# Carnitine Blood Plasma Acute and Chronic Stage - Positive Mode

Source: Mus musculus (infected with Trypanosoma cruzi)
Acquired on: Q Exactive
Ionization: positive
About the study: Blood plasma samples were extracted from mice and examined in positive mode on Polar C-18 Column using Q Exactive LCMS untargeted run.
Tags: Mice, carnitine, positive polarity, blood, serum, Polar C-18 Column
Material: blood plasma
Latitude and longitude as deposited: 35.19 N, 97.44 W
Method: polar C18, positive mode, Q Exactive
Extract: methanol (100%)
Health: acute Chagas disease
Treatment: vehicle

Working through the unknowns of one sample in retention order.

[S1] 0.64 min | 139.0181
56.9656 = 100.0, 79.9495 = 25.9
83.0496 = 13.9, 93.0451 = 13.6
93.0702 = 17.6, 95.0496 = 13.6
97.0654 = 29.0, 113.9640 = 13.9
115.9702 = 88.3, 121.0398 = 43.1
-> Likely inorganic or metal-containing ion. A better scan would help confirm this. Estimated probability 0.78.

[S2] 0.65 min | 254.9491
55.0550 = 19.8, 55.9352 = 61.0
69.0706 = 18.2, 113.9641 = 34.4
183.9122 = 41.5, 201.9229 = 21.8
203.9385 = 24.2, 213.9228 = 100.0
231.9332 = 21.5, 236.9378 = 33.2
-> Reads as iron adduct ion (FeC7H6N3O2Cl+). Estimated probability 0.65.

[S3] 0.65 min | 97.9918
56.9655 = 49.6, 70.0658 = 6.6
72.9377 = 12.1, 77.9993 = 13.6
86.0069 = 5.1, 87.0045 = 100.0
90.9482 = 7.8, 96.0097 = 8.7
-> Reads as magnesium adduct ion (MgC2H4NS+). Estimated probability 0.91.

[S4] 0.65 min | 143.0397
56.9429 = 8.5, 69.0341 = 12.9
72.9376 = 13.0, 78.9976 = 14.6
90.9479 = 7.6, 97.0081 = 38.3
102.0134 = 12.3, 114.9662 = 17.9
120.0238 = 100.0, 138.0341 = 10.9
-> Fragments with one fitting formula: 69.0341 C4H5O+.

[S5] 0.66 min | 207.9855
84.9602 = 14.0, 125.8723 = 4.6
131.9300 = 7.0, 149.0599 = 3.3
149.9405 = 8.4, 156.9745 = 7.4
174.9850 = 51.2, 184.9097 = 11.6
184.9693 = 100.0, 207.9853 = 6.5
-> Likely inorganic or metal-containing ion. Estimated probability 0.80.

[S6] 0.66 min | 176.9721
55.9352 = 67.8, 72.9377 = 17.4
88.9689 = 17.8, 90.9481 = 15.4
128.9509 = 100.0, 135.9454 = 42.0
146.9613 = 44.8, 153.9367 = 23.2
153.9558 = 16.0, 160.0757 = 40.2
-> Likely inorganic or metal-containing ion. Estimated probability 0.80.

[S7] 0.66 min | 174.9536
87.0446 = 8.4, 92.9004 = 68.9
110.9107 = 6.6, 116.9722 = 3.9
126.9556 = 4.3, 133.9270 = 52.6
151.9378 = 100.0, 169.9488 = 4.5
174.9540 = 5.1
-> Likely inorganic or metal-containing ion. Estimated probability 0.80.

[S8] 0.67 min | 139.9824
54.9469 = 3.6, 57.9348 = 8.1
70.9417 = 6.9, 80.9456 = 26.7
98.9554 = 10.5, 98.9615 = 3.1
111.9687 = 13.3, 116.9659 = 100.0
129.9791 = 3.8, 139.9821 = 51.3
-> Likely inorganic or metal-containing ion. Estimated probability 0.80.

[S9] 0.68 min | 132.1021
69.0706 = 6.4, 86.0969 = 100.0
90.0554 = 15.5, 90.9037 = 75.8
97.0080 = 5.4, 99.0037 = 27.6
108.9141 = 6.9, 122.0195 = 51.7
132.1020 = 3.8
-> Composition C6H14NO2+; not identified further. Possibly formed in the source. Some main peaks are unassigned, so the spectrum may be mixed.

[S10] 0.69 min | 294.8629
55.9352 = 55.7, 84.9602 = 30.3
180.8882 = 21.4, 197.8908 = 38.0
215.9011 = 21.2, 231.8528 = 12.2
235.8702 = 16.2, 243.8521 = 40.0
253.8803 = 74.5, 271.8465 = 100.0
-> Likely inorganic or metal-containing ion. Estimated probability 0.80.

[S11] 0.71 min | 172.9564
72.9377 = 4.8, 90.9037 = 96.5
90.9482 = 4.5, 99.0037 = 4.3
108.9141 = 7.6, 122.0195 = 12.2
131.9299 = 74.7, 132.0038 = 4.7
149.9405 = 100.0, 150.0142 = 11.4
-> Likely inorganic or metal-containing ion. Estimated probability 0.80.

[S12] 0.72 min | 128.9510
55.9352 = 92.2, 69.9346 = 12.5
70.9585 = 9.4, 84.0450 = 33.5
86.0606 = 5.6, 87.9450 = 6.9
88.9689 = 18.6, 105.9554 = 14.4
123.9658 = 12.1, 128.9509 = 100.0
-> Best ion formula, uncertain: C2H3Cl2O2+. Some main peaks are unassigned, so the spectrum may be mixed.

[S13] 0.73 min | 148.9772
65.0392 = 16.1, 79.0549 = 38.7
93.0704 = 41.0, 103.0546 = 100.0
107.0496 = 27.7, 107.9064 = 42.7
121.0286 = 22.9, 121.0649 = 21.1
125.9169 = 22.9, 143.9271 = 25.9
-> Likely inorganic or metal-containing ion. A better scan would help confirm this. Estimated probability 0.78.

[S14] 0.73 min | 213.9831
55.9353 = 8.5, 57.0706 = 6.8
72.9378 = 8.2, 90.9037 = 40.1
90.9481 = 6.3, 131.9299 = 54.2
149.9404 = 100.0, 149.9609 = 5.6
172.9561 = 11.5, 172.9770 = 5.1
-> Likely inorganic or metal-containing ion. Estimated probability 0.80.

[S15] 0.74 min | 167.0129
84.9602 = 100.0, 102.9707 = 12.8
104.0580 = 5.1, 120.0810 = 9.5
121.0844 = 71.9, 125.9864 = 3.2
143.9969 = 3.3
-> Likely inorganic or metal-containing ion. A better scan would help confirm this. Estimated probability 0.78.
